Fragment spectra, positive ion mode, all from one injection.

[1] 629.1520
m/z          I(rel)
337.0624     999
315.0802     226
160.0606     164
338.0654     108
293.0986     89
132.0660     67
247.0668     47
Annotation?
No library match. No confident formula. Low-mass fragments fit 160.0606 C6H10NO4+, 132.0660 C5H10NO3+. It comes off at 44 s.

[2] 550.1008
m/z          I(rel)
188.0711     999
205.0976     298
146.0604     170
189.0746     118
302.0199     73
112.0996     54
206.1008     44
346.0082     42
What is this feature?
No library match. Formula candidates: C16H28N3O14S2+, score 0.32. It comes off at 62 s.

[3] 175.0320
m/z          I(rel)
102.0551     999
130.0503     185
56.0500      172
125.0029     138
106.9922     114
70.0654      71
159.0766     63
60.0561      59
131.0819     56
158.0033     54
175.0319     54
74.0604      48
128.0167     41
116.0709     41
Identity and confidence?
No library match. No confident formula. Low-mass fragments fit 130.0503 C5H8NO3+. It comes off at 70 s.

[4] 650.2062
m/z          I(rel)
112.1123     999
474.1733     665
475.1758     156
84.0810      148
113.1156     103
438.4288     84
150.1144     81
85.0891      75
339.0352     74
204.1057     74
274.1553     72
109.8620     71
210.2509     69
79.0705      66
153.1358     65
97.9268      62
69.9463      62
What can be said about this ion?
[M+H]+ of C34H35NO10S; a weak lead is O=C(c1ccc(OCCN2CCCCC2)cc1)c1c(-c2ccc(OC3OC(C(=O)O)C(O)C(O)C3O)cc2)sc2cc(O)ccc12 or something close to it. Class: Organooxygen compounds. (p = 0.50). It comes off at 178 s.
Fragment ions: 474.1733 C28H28NO4S+; 339.0352 C14H11O10+; 204.1057 C9H18NO2S+; 112.1123 C7H14N+; 84.0810 C5H10N+
Possible structures for C34H35NO10S [M+H]+ (probability): 0.30 O=C(c1ccc(OCCN2CCCCC2)cc1)c1c(-c2ccc(O)cc2)sc2cc(OC3OC(C(=O)O)C(O)C(O)C3O)ccc12; 0.27 O=C(c1ccc(OCCN2CCCCC2)cc1)c1c(-c2ccc(OC3OC(C(=O)O)C(O)C(O)C3O)cc2)sc2cc(O)ccc12; 0.43 none of these

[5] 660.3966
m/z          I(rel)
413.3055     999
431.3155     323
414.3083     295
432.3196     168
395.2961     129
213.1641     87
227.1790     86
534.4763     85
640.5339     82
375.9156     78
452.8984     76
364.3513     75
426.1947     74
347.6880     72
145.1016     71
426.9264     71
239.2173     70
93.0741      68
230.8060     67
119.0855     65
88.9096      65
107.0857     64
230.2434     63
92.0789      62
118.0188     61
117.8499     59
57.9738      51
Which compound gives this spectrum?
Ion formula probably C33H58NO12+. Much of the strong signal is not assigned to this ion. It comes off at 243 s.

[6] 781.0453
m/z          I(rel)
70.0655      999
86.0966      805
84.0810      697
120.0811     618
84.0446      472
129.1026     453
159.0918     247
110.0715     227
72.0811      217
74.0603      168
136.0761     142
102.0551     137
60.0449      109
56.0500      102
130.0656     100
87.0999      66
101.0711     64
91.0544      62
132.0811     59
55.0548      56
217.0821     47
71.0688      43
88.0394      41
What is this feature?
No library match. No confident formula. Low-mass fragments fit 159.0918 C10H11N2+, 136.0761 C8H10NO+, 132.0811 C9H10N+, 130.0656 C9H8N+, 129.1026 C6H13N2O+, 120.0811 C8H10N+, 110.0715 C5H8N3+, 102.0551 C4H8NO2+, 101.0711 C4H9N2O+, 91.0544 C7H7+, 86.0966 C5H12N+, 84.0810 C5H10N+, 84.0446 C4H6NO+, 74.0603 C3H8NO+, 72.0811 C4H10N+, 70.0655 C4H8N+, 60.0449 C2H6NO+, 56.0500 C3H6N+, 55.0548 C4H7+. Commonly read as 159.0918 (tryptophan immonium), 120.0811 (phenylalanine immonium), 110.0715 (histidine immonium), though other structures fit. It comes off at 258 s.

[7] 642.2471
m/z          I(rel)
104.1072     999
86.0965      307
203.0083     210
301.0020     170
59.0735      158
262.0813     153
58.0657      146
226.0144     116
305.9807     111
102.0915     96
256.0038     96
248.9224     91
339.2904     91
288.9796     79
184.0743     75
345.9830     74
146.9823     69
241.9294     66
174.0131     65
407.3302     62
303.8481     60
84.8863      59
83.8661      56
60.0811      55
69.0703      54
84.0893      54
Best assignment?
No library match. No confident formula. Low-mass fragments fit 104.1072 C5H14NO+, 102.0915 C5H12NO+, 86.0965 C5H12N+, 69.0703 C5H9+, 60.0811 C3H10N+, 58.0657 C3H8N+. Commonly read as 104.1072 (choline), though other structures fit. It comes off at 304 s.

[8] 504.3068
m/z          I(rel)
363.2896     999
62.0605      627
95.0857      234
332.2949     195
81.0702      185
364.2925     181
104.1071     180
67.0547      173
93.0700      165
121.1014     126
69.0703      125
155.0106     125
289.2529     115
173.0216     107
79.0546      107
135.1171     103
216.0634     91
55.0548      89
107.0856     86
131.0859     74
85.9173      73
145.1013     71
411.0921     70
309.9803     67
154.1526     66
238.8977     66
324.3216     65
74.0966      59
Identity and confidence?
Ion C25H47NO7P+, likely [M+H]+ of C25H46NO7P; structure open. (p = 0.95). It comes off at 313 s.
Fragment ions: 363.2896 C23H39O3+; 332.2949 C22H38NO+; 289.2529 C20H33O+; 216.0634 C5H15NO6P+; 173.0216 C3H10O6P+; 155.0106 C3H8O5P+; 145.1013 C11H13+; 135.1171 C10H15+; 131.0859 C10H11+; 121.1014 C9H13+; 107.0856 C8H11+; 104.1071 C5H14NO+; 95.0857 C7H11+; 93.0700 C7H9+; 81.0702 C6H9+; 79.0546 C6H7+; 74.0966 C4H12N+; 69.0703 C5H9+; 67.0547 C5H7+; 62.0605 C2H8NO+; 55.0548 C4H7+

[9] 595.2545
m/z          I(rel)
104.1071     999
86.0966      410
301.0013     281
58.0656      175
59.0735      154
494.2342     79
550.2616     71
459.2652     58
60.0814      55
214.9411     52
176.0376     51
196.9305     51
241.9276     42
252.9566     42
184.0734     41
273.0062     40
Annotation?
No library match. No confident formula. Low-mass fragments fit 104.1071 C5H14NO+, 86.0966 C5H12N+, 58.0656 C3H8N+. Commonly read as 104.1071 (choline), though other structures fit. It comes off at 314 s.

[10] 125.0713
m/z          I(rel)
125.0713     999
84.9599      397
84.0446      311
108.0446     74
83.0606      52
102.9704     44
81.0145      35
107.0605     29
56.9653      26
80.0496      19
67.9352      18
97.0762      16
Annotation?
Ion formula probably C6H9N2O+. It comes off at 315 s.

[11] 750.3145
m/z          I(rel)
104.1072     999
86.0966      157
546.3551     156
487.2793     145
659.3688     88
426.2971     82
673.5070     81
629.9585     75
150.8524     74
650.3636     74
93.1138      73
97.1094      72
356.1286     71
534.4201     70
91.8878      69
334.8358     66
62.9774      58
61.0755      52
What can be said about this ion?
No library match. Formula candidates: C41H52NO8S2+, score 0.35. Low-mass fragments fit 104.1072 C5H14NO+, 86.0966 C5H12N+. Commonly read as 104.1072 (choline), 86.0966 (leucine or isoleucine immonium), though other structures fit. It comes off at 345 s.

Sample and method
Organism: Homo sapiens
MS platform: Q Exactive
Study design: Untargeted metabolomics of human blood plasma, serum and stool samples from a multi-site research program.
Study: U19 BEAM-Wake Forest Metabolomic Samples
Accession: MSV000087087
